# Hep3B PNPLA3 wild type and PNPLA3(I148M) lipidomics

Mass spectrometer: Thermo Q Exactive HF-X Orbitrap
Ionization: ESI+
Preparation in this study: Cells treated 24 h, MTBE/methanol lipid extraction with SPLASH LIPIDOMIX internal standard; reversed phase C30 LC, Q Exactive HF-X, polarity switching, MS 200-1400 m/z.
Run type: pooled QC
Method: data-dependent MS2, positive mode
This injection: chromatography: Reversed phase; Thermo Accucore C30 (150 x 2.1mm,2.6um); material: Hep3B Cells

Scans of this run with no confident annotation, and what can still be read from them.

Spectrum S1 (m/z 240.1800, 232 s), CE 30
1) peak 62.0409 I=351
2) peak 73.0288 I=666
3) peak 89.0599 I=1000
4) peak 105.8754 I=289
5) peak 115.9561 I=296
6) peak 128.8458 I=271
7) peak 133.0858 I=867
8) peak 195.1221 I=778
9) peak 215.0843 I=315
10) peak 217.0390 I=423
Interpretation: Ion formula probably C10H26NO5+. This spectrum alone may not be enough to confirm it.

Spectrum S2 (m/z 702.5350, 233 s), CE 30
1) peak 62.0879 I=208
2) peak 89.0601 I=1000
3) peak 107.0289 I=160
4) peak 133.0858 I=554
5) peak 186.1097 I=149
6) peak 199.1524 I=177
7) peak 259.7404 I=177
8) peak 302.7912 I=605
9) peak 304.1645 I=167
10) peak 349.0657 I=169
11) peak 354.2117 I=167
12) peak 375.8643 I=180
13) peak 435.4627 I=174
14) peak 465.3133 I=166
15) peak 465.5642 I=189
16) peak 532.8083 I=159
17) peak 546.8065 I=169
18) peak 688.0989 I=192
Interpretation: Unassigned.

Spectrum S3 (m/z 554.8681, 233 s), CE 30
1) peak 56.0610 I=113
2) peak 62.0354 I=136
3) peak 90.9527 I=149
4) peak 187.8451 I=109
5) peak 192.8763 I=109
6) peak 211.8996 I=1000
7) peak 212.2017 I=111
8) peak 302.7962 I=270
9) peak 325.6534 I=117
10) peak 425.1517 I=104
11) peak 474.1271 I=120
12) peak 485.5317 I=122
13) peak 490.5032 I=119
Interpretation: Reads as inorganic or metal-containing ion. Confidence 0.65.

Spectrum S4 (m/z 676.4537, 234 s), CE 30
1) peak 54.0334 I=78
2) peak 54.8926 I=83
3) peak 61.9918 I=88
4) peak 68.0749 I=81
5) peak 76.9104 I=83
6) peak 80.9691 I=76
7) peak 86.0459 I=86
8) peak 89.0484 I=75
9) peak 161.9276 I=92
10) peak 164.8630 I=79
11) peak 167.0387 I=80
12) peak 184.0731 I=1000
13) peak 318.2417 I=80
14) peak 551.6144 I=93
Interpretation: Likely the lipid PS 29:0 (C35H68NO10P, [M+H-H2O]+). Confidence 0.75.
Assigned peaks: 54.0334 C3H4N+; 184.0731 C5H15NO4P+

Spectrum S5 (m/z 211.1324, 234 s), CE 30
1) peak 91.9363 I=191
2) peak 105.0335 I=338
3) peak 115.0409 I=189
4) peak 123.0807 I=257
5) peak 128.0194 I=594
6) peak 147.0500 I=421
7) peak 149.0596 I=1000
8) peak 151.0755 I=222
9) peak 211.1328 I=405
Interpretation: Ion formula probably C12H19O3+. Confidence 0.58.
Assigned peaks: 105.0335 C7H5O+; 123.0807 C8H11O+ (C4H8O2 lost); 149.0596 C9H9O2+ (C3H10O lost); 151.0755 C9H11O2+ (C3H8O lost); 211.1328 C12H19O3+ (precursor)

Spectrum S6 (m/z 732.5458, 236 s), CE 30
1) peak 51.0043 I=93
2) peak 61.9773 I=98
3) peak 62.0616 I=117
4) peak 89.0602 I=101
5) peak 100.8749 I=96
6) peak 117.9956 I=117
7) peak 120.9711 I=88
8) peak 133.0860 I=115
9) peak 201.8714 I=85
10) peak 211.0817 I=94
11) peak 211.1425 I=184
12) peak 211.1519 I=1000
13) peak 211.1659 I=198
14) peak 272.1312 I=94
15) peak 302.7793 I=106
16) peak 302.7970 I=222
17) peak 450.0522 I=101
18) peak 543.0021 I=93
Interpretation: Ion formula probably C36H78NO13+. This scan alone may not settle the call. Some main peaks are unassigned, so the spectrum may be mixed.

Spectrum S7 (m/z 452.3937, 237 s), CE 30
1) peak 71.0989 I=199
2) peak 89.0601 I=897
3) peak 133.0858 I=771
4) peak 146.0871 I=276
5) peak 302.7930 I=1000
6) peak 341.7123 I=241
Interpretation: Unassigned.

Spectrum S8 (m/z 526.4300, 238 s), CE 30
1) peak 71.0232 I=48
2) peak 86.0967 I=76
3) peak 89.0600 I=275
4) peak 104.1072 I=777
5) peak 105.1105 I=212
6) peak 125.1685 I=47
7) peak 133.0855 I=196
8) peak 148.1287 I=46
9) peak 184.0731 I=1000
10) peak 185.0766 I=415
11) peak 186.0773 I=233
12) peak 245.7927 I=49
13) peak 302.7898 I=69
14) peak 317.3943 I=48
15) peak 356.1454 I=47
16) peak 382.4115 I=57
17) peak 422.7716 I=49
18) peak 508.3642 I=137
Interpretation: No confident match or formula. The spectrum may be mixed.

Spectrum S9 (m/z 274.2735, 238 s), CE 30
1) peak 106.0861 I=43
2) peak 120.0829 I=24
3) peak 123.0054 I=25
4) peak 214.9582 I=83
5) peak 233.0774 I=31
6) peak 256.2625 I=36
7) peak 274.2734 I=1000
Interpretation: Ion formula probably C16H36NO2+.

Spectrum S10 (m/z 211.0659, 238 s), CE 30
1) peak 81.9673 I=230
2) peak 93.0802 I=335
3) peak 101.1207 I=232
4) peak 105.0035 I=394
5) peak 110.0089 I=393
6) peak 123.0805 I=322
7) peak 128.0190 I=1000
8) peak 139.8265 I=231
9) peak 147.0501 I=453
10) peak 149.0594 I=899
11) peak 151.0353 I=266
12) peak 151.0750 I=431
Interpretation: Losses from the precursor: CH2O2 + H2O to 147.0501. The spectrum may be mixed.

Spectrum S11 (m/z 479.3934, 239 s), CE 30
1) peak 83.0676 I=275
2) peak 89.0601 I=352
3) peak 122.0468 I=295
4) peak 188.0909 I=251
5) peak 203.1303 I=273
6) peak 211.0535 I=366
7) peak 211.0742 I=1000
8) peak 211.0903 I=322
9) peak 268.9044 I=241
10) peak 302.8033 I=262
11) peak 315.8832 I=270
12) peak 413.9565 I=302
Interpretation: Ion formula C26H55O7+; adduct and structure open. Another ion of the same compound would help confirm this. Some main peaks are unassigned, so the spectrum may be mixed.

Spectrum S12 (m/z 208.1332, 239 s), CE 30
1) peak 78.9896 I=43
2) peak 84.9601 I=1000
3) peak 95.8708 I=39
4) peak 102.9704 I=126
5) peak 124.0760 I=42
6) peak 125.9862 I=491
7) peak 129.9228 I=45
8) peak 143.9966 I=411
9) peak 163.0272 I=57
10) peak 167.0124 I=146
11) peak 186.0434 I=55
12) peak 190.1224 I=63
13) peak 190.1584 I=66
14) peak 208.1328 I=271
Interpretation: Ion formula probably C12H18NO2+. This spectrum alone may not be enough to confirm it. Some main peaks are unassigned, so the spectrum may be mixed. The spectrum may be mixed.

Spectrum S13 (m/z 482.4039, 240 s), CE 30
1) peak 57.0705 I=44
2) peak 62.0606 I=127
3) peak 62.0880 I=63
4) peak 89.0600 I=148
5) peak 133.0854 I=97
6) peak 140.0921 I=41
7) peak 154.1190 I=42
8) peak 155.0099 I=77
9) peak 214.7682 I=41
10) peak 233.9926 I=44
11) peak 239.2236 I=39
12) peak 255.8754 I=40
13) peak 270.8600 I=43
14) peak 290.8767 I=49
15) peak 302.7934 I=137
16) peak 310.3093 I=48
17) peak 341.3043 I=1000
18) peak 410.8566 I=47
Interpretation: No confident match or formula. The spectrum may be mixed.

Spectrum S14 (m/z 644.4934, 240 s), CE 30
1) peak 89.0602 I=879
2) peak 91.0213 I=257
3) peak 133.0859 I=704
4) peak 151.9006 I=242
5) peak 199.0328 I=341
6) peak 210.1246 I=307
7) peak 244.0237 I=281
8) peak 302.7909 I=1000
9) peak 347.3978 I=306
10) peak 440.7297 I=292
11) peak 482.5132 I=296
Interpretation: Ion formula probably C32H70NO11+.

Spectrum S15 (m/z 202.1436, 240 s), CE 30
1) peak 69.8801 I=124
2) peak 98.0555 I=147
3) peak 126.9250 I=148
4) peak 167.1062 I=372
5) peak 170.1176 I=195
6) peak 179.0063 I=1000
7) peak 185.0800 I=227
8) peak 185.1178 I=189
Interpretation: C10H20NO3+; most likely C10H16O3 as [M+NH4]+. No structure assigned. Some main peaks are unassigned, so the spectrum may be mixed. The spectrum may be mixed.
